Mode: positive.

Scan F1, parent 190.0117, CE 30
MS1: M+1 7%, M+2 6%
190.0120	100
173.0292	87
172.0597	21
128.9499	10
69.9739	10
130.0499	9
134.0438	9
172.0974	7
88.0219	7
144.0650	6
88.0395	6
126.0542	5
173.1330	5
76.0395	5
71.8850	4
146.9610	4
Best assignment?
Composition C5H5KN5O+; not identified further. Another ion of the same compound would help confirm this. Eluted at 1.6 min.

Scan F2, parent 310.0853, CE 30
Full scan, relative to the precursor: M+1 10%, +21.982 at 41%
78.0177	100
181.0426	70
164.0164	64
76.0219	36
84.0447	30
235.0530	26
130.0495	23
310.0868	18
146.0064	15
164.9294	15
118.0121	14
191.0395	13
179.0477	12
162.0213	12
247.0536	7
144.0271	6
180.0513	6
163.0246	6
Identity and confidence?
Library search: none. No formula scored well. Low-mass fragments fit 130.0495 C5H8NO3+, 84.0447 C4H6NO+. Eluted at 1.6 min.

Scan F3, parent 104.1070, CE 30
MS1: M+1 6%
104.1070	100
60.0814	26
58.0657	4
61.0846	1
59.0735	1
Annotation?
Tentatively Choline, C[N+](C)(C)CCO (C5H14NO, [M]+). Likely class: Organonitrogen compounds. Confidence 0.69. Eluted at 1.7 min.
Assigned peaks: 58.0657 = C3H8N+ loss of C2H6O | 60.0814 = C3H10N+ loss of C2H4O | 104.1070 = C5H14NO+ precursor
Candidates for C5H14NO [M]+, with the chance of each: Choline, C[N+](C)(C)CCO, p=69% | none of these, p=31%

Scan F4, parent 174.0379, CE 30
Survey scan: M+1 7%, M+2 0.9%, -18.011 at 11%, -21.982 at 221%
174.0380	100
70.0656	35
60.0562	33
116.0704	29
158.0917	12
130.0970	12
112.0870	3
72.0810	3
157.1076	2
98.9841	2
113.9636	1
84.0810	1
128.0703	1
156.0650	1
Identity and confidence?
Composition C5H5N5NaO+; not identified further. Another ion of the same compound would help confirm this. Much of the strong signal is not assigned to this ion. Eluted at 1.6 min.

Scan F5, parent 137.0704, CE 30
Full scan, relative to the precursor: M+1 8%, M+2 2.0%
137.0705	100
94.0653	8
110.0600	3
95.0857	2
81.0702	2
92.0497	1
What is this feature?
[M]+ of C7H9N2O, probably 1-Methylnicotinamide, C[n+]1cccc(C(N)=O)c1. Likely class: Pyridines and derivatives. Confidence 0.88. Eluted at 1.6 min.
Assigned peaks: 81.0702 = C6H9+ loss of CN2O | 92.0497 = C6H6N+ loss of CH3NO | 94.0653 = C6H8N+ loss of HNCO | 110.0600 = C6H8NO+ loss of HCN | 137.0705 = C7H9N2O+ precursor
Candidates for C7H9N2O [M]+, with the chance of each: 1-Methylnicotinamide, C[n+]1cccc(C(N)=O)c1, p=88% | none of these, p=12%

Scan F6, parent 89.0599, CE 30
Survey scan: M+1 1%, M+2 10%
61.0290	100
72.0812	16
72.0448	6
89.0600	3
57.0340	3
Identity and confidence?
Likely formula C4H8O2 ([M+H]+, ion C4H9O2+). Confidence 0.75. Eluted at 1.6 min.
Assigned peaks: 61.0290 = C2H5O2+ loss of C2H4 | 89.0600 = C4H9O2+ precursor
Candidates for C4H8O2 [M+H]+, with the chance of each: Ethyl acetate, CCOC(C)=O, p=41% | 2-methoxy-3-methyloxirane, COC1OC1C, p=5% | 2-methyloxetan-2-ol, CC1(O)CCO1, p=4% | none of these, p=50%

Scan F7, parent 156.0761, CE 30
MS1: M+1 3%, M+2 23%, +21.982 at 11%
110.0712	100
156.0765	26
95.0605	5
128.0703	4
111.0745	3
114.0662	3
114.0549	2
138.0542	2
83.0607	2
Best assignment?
[M+H]+ of C6H9N3O2, probably histidine, NC(Cc1c[nH]cn1)C(=O)O. Likely class: Carboxylic acids and derivatives. Confidence 0.89. Eluted at 1.7 min.
Assigned peaks: 95.0605 = C5H7N2+ loss of CH3NO2 | 110.0712 = C5H8N3+ histidine immonium | 156.0765 = C6H10N3O2+ precursor
Candidates for C6H9N3O2 [M+H]+, with the chance of each: histidine, NC(Cc1c[nH]cn1)C(=O)O, p=89% | none of these, p=11%

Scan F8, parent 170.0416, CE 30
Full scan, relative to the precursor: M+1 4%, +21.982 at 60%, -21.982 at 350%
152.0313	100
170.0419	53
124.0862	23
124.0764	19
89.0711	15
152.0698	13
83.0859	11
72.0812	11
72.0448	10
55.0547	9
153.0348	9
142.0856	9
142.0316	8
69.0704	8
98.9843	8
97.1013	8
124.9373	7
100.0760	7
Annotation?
Tentatively glutamic acid, NC(CCC(=O)O)C(=O)O (C5H9NO4, [M+Na]+). Confidence 0.65. Eluted at 1.6 min.
Assigned peaks: 55.0547 = C4H7+ | 72.0448 = C3H6NO+ loss of C2H3NaO3 | 152.0313 = C5H7NNaO3+ loss of H2O | 170.0419 = C5H9NNaO4+ precursor
Candidates for C5H9NO4 [M+Na]+, with the chance of each: glutamic acid, NC(CCC(=O)O)C(=O)O, p=65% | 4,5-dihydroxypyrrolidine-2-carboxylic acid, O=C(O)C1CC(O)C(O)N1, p=3% | none of these, p=32%

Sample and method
Species: Homo sapiens
This injection: treatment: nicotinamide 10 mM for 6 h, then pyruvate deprivation; strain: RKO; material: colorectal cancer cells; time: 72 h pyruvate deprivation; method: positive mode, HSS T3 reversed phase; genotype: SIRT3 knockdown (shSIRT3)
Study: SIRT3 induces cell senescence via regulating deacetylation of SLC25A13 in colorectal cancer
